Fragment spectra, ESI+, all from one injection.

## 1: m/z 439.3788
79.054;0.136 = C6H7+
81.070;0.526 = C6H9+
83.086;0.323 = C6H11+
89.060;0.123
93.070;0.275 = C7H9+
95.086;0.689 = C7H11+
97.065;0.088 = C6H9O+
97.101;0.239 = C7H13+
105.070;0.092 = C8H9+
107.086;0.343 = C8H11+
109.065;0.104 = C7H9O+
109.101;0.497 = C8H13+
111.081;0.108 = C7H11O+
111.117;0.127 = C8H15+
119.086;0.127 = C9H11+
121.101;0.564 = C9H13+
123.117;0.292 = C9H15+
127.112;0.106 = C8H15O+
133.086;0.094
133.101;0.136 = C10H13+
135.117;0.347 = C10H15+
137.133;0.145 = C10H17+
147.117;0.146 = C11H15+
149.133;0.318 = C11H17+
151.112;0.106 = C10H15O+
161.132;0.109 = C12H17+
163.149;0.150 = C12H19+
175.148;0.093 = C13H19+
177.163;0.169 = C13H21+
239.148;0.085
277.217;0.097
357.316;0.113 = C25H41O+ loss of C2H10O3
375.288;0.107
375.328;1.000
389.343;0.189
407.354;0.406
Identity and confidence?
Likely formula C27H50O4 ([M+H]+, ion C27H51O4+). Likely class: Fatty Acyls. Eluted at 707 s.

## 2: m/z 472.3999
81.070;0.708 = C6H9+
83.086;0.386 = C6H11+
93.070;0.351 = C7H9+
95.086;1.000 = C7H11+
97.065;0.188 = C6H9O+
97.101;0.431 = C7H13+
105.070;0.193 = C8H9+
107.086;0.493 = C8H11+
109.101;0.832 = C8H13+
111.081;0.203 = C7H11O+
111.117;0.245 = C8H15+
119.085;0.289 = C9H11+
121.101;0.493 = C9H13+
123.081;0.286 = C8H11O+
123.117;0.484 = C9H15+
125.096;0.215 = C8H13O+
131.086;0.208 = C10H11+
133.101;0.316 = C10H13+
135.080;0.194 = C9H11O+
135.117;0.543 = C10H15+
137.096;0.244 = C9H13O+
137.133;0.364 = C10H17+
145.101;0.193 = C11H13+
147.117;0.329 = C11H15+
149.133;0.355 = C11H17+
151.112;0.200 = C10H15O+
159.117;0.205 = C12H15+
161.133;0.237 = C12H17+
163.148;0.232 = C12H19+
331.264;0.228
345.279;0.333
373.273;0.847
377.346;0.284
387.328;0.334
391.281;0.309
405.294;0.526
Annotation?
Ion formula probably C27H54NO5+. Eluted at 680 s.

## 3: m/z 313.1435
81.070;0.019
83.086;0.014
91.054;1.000 = C7H7+
93.070;0.015
95.086;0.028
97.101;0.012
107.086;0.015
109.101;0.022
119.086;0.014
121.101;0.020
123.117;0.014
133.101;0.017
135.117;0.016
137.096;0.011
147.117;0.017
149.023;0.467 = C8H5O3+
151.112;0.011
161.133;0.016
165.127;0.011
217.195;0.028
235.206;0.037
245.190;0.016
263.201;0.110
281.212;0.018
295.227;0.012
299.222;0.014
Best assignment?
Tentatively Benzyl butyl phthalate, CCCCOC(=O)c1ccccc1C(=O)OCc1ccccc1 or a related isomer (C19H20O4, [M+H]+). Eluted at 635 s.
Ranked candidates for C19H20O4 [M+H]+: Benzyl butyl phthalate, CCCCOC(=O)c1ccccc1C(=O)OCc1ccccc1 (0.13) | none of these (0.87)

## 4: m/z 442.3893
79.054;0.170 = C6H7+
81.070;0.756 = C6H9+
83.086;0.294 = C6H11+
93.070;0.234 = C7H9+
95.086;1.000 = C7H11+
97.065;0.190 = C6H9O+
97.101;0.399 = C7H13+
99.081;0.146 = C6H11O+
105.070;0.233 = C8H9+
107.085;0.344 = C8H11+
109.101;0.826 = C8H13+
111.080;0.138 = C7H11O+
111.117;0.173 = C8H15+
119.086;0.220 = C9H11+
121.101;0.446 = C9H13+
123.117;0.450 = C9H15+
125.096;0.136 = C8H13O+
133.101;0.255 = C10H13+
135.117;0.396 = C10H15+
137.132;0.294 = C10H17+
139.112;0.152 = C9H15O+
147.117;0.301 = C11H15+
149.132;0.252 = C11H17+
151.148;0.150 = C11H19+
159.117;0.149 = C12H15+
161.133;0.264 = C12H17+
163.148;0.238 = C12H19+
175.149;0.207 = C13H19+
177.164;0.155 = C13H21+
333.279;0.145
347.295;0.362 = C23H39O2+ loss of C3H13NO2
347.332;0.220
357.318;0.158
361.273;0.291
375.327;0.594 = C25H43O2+ loss of CH9NO2
393.340;0.416
Identity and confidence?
A weak lead: FA 25:2;O2 methyl ester, C26H48O4, [M+NH4]+. Eluted at 685 s.

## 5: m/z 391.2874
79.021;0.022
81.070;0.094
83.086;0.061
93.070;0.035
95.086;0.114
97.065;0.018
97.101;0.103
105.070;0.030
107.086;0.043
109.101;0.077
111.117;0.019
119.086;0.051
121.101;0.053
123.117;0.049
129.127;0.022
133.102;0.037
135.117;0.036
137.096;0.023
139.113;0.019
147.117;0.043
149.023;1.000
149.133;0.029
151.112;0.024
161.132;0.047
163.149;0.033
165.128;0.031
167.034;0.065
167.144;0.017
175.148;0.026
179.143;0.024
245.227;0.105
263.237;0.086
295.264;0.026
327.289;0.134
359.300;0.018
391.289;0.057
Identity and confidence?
Formula candidates: C21H43O4S+ 0.27. Small ions: 121.101 C9H13+, 119.086 C9H11+, 109.101 C8H13+, 97.101 C7H13+, 95.086 C7H11+, 83.086 C6H11+, 81.070 C6H9+. Eluted at 716 s.

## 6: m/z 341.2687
79.054;0.191 = C6H7+
81.070;0.621 = C6H9+
83.086;0.288 = C6H11+
85.065;0.169 = C5H9O+
91.054;0.187 = C7H7+
93.070;0.435 = C7H9+
95.086;0.692 = C7H11+
97.101;0.239 = C7H13+
105.070;0.217 = C8H9+
107.086;0.438 = C8H11+
109.101;0.454 = C8H13+
111.080;0.187 = C7H11O+
119.086;0.294 = C9H11+
121.101;0.604 = C9H13+
123.117;0.245 = C9H15+
125.096;0.218 = C8H13O+
133.101;0.360 = C10H13+
135.117;0.465 = C10H15+
137.060;0.159 = C8H9O2+
139.112;0.152 = C9H15O+
145.101;0.150 = C11H13+
147.117;0.301 = C11H15+
149.133;0.298 = C11H17+
159.117;0.153 = C12H15+
161.133;0.241 = C12H17+
163.148;0.230 = C12H19+
175.148;0.203 = C13H19+
231.211;0.161 = C17H27+
245.227;0.221 = C18H29+ loss of C2H8O4
249.185;0.151
249.221;0.158 = C17H29O+ loss of C3H8O3
259.206;0.230 = C18H27O+ loss of C2H10O3
277.180;0.419
277.216;1.000 = C18H29O2+ loss of C2H8O2
291.232;0.345 = C19H31O2+ loss of CH6O2
309.243;0.365 = C19H33O3+ loss of CH4O
Which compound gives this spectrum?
Likely formula C20H36O4 ([M+H]+, ion C20H37O4+). Eluted at 639 s.
Ranked candidates for C20H36O4 [M+H]+: dimethyl (E)-octadec-9-enedioate, COC(=O)CCCCCCCC=CCCCCCCCC(=O)OC (0.43) | none of these (0.57)

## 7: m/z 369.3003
79.054;0.048 = C6H7+
81.070;0.173 = C6H9+
83.086;0.130 = C6H11+
93.070;0.098 = C7H9+
95.086;0.227 = C7H11+
97.101;0.121 = C7H13+
105.070;0.051 = C8H9+
107.086;0.129 = C8H11+
109.101;0.171 = C8H13+
111.117;0.070 = C8H15+
119.086;0.078 = C9H11+
121.101;0.134 = C9H13+
123.117;0.116 = C9H15+
125.096;0.048 = C8H13O+
133.101;0.088 = C10H13+
135.117;0.130 = C10H15+
137.096;0.048 = C9H13O+
137.133;0.071 = C10H17+
139.112;0.059 = C9H15O+
147.117;0.097 = C11H15+
149.133;0.107 = C11H17+
151.112;0.072 = C10H15O+
161.133;0.089 = C12H17+
163.148;0.074 = C12H19+
175.148;0.064 = C13H19+
179.143;0.051 = C12H19O+
189.164;0.054 = C14H21+
207.175;0.047 = C14H23O+
273.258;0.066 = C20H33+ loss of C2H8O4
291.268;0.177 = C20H35O+ loss of C2H6O3
301.253;0.101 = C21H33O+ loss of CH8O3
319.264;1.000 = C21H35O2+ loss of CH6O2
324.327;0.050
337.274;0.185 = C21H37O3+ loss of CH4O
351.289;0.046 = C22H39O3+ loss of H2O
355.285;0.059 = C21H39O4+ loss of CH2
Best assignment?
Likely formula C22H40O4 ([M+H]+, ion C22H41O4+). Eluted at 671 s.

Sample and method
Instrument: Q Exactive
Study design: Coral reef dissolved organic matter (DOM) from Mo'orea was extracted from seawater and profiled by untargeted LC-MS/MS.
Sample: run type: standard; method: Q Exactive LC-MS/MS, PPL extract
Title: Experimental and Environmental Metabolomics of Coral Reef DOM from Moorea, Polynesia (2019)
